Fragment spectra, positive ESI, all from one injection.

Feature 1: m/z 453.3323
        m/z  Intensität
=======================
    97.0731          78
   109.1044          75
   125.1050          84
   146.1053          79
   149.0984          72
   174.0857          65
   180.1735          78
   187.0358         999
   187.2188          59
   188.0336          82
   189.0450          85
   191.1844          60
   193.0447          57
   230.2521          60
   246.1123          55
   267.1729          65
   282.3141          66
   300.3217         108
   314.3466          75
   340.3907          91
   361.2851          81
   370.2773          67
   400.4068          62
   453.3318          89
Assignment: Best ion formula, uncertain: C28H46NaO3+. Another ion of the same compound would help confirm this. RT 553 s.

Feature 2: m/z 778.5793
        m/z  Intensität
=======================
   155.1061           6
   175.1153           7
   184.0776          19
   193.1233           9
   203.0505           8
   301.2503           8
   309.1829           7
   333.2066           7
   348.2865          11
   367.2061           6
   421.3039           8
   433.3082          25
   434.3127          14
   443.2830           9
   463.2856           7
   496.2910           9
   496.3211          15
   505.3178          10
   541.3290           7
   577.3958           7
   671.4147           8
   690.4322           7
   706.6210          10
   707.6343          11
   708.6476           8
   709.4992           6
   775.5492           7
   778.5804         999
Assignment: Best ion formula, uncertain: C43H81NNaO9+. A better scan would help confirm this. RT 556 s.

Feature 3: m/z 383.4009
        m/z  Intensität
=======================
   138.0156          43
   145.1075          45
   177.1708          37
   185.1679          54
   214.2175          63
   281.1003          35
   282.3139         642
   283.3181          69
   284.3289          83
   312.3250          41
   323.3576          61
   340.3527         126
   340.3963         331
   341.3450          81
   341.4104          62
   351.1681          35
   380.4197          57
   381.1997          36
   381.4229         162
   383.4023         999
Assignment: Best ion formula, uncertain: C24H51N2O+. A better scan would help confirm this. RT 571 s.

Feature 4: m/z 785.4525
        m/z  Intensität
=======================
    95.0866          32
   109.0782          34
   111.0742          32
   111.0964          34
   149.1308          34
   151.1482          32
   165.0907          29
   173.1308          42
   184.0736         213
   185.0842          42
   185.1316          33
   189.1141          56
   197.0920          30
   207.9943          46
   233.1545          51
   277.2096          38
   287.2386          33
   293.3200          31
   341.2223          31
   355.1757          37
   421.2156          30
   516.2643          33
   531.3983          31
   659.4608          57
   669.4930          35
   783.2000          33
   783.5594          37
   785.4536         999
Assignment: Fragments with one fitting formula: 151.1482 C11H19+, 95.0866 C7H11+. No confident formula. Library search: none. RT 577 s.

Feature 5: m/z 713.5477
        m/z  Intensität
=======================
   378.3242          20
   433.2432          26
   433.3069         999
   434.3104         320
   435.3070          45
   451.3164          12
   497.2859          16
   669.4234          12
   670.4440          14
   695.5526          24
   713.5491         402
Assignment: Best ion formula, uncertain: C46H74NaO4+. RT 587 s.
Peak formulas, by exact mass: 713.5491 C46H74NaO4+ (precursor); 433.3069 C28H42NaO2+
Ranked candidates for C46H74O4 [M+Na]+: CCCCCC=CCC=CCCCCCCCC(=O)OC1CCC2(C)C3CCC4(C)C(C(C)C=CC(C)C(C)C)CCC4C34C=CC2(C1)OO4 0.30; Erinarol B, CCCCCC=CCC=CCCCCCCCC(=O)OC1C2=C3CCC(C(C)C=CC(C)C(C)C)C3(C)CCC2C2(C)CCC(O)CC23OC13 0.06; CCCCCC=CCC=CCCCCCCCC(=O)OC1CCC2(C)C3CCC4(C)C(CCC4C(C)C=CC(C)C(C)C)C3=CC(=O)C2(O)C1 (in silico) 0.03; none of these 0.61

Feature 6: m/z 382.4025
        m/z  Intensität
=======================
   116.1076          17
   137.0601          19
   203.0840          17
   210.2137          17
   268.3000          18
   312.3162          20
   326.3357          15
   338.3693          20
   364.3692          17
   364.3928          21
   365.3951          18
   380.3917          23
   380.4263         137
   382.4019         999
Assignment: Mass differences fit H2O to 364.3928. Fragments with one fitting formula: 116.1076 C6H14NO+. No confident formula. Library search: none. RT 601 s.

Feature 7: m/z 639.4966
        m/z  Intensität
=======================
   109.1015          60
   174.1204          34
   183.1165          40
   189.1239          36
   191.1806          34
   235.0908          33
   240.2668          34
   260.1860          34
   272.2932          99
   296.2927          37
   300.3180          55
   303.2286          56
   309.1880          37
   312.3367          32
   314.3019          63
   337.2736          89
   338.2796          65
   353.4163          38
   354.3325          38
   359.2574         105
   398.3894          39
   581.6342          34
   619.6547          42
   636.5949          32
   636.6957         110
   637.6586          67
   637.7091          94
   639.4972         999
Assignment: Best ion formula, uncertain: C41H67O5+. A better scan would help confirm this. RT 603 s.

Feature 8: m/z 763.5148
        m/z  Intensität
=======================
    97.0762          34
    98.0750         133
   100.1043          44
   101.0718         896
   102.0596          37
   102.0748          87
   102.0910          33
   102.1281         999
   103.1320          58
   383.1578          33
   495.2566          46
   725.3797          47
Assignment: Fragments with one fitting formula: 102.1281 C6H16N+, 101.0718 C4H9N2O+. No confident formula. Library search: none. RT 613 s.

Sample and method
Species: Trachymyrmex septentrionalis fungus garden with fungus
Mass spectrometer: maXis
Material: fungus garden
Strain: JKS1884
Method: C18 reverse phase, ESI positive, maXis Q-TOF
Extract: dichloromethane-methanol 2:1
Title: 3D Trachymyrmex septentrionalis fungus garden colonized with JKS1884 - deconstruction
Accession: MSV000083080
